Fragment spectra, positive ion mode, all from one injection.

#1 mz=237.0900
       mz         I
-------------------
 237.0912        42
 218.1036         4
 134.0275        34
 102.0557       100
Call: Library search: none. Formula: undetermined. Fragments with one fitting formula: 102.0557 C4H8NO2+. Retention time: 615 s.

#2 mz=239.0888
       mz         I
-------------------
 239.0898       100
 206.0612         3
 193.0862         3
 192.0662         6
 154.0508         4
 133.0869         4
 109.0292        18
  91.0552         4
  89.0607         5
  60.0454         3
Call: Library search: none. Formula: undetermined. Fragments with one fitting formula: 133.0869 C6H13O3+, 89.0607 C4H9O2+, 60.0454 C2H6NO+. Retention time: 699 s.

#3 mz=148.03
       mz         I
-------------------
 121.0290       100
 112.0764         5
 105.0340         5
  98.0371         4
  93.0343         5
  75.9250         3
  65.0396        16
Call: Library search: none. Formula: undetermined. Retention time: 723 s.

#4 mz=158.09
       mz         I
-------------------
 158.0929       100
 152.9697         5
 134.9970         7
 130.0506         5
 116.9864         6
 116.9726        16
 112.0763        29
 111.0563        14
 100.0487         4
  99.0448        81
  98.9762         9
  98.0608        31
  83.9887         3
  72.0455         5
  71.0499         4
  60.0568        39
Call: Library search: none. Formula: undetermined. Retention time: 740 s.

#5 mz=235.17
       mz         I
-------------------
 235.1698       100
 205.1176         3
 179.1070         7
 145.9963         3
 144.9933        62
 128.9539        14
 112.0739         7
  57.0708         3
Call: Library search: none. Formula: undetermined. Fragments with one fitting formula: 57.0708 C4H9+. Retention time: 839 s.

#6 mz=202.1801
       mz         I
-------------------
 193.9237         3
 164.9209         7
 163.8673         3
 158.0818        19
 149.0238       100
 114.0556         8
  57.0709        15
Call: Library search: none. Formula: undetermined. Retention time: 1067 s.

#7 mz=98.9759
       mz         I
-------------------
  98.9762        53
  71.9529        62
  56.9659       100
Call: Reads as inorganic or metal-containing ion. (p = 0.80). Retention time: 2043 s.

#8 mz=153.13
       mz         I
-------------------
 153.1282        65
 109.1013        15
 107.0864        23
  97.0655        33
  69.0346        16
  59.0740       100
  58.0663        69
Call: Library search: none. Formula: undetermined. Fragments with one fitting formula: 107.0864 C8H11+, 97.0655 C6H9O+. Retention time: 2306 s.

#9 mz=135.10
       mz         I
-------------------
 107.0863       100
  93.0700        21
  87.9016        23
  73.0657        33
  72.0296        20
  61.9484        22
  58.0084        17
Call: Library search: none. Formula: undetermined. Retention time: 2351 s.

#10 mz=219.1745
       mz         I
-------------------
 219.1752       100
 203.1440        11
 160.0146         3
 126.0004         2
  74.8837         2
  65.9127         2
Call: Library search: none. Formula: undetermined. Retention time: 2550 s.

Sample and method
Species: Geodermatophilaceae_bacterium
MS platform: Q Exactive
Preparation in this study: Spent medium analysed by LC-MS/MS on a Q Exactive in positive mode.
Run details: strain: URHB0062; material: spent medium; treatment: bacterial isolate incubation in plant exudates; method: Q Exactive, positive mode, LC-MS/MS
Study: Avena isolates exudates uptake
